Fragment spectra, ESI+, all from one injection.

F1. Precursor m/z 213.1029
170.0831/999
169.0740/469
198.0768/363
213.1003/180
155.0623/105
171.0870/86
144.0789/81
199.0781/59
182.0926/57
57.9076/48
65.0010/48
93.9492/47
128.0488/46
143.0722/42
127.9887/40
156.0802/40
Likely Harmine, COc1ccc2c(c1)[nH]c1c(C)nccc12 (C13H12N2O, [M+H]+). Class: Harmala alkaloids. Observed at 186 s.
Chance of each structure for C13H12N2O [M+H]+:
- Harmine, COc1ccc2c(c1)[nH]c1c(C)nccc12, p=0.84
- other, p=0.16
Assigned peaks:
- 213.1003 C13H13N2O+ precursor
- 169.0740 C11H9N2+ loss of C2H4O
- 156.0802 C11H10N+ loss of C2H3NO
- 144.0789 C10H10N+ loss of C3H3NO
- 128.0488 C9H6N+ loss of C4H7NO
- 65.0010 C4HO+

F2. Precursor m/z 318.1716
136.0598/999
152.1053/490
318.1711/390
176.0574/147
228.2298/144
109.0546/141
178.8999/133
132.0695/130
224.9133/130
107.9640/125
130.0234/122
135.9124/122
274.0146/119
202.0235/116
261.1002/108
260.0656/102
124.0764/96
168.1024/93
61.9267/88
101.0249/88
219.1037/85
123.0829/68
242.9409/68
Tentatively methscopolamine, C[N+]1(C)C2CC(OC(=O)C(CO)c3ccccc3)CC1C1OC12 or a related isomer (C18H24NO4, [M]+). Observed at 158 s.
Chance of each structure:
- methscopolamine, C[N+]1(C)C2CC(OC(=O)C(CO)c3ccccc3)CC1C1OC12 as [M]+, p=0.43
- Pandamarilactonine A, CC1=CC(=CCCCN2CCCC2C2C=C(C)C(=O)O2)OC1=O as [M+H]+, p=0.04
- other, p=0.53
Assigned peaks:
- 318.1711 C18H24NO4+ precursor
- 168.1024 C9H14NO2+
- 152.1053 C9H14NO+
- 136.0598 C4H10NO4+
- 124.0764 C7H10NO+

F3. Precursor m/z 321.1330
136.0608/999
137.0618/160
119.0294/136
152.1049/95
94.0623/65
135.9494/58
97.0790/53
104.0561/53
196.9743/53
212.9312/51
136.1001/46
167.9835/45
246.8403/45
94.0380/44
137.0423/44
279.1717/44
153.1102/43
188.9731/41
Tentatively 5'-(N-Cyclopropyl)carboxamidoadenosine, Nc1ncnc2c1ncn2C1OC(C(=O)NC2CC2)C(O)C1O or a related isomer (C13H16N6O4, [M+H]+). Observed at 156 s.
Chance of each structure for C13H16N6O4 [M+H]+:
- 5'-(N-Cyclopropyl)carboxamidoadenosine, Nc1ncnc2c1ncn2C1OC(C(=O)NC2CC2)C(O)C1O, p=0.31
- C=CCNC(=O)C1OC(n2cnc3c(N)ncnc32)C(O)C1O, p=0.03
- other, p=0.66
Assigned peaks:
- 94.0380 C4H4N3+

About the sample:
Acquired on: maXis
Run details: extract: methanol; run type: standard; dose: 10 µM
Dataset: NIH Pharmacologically Active Library
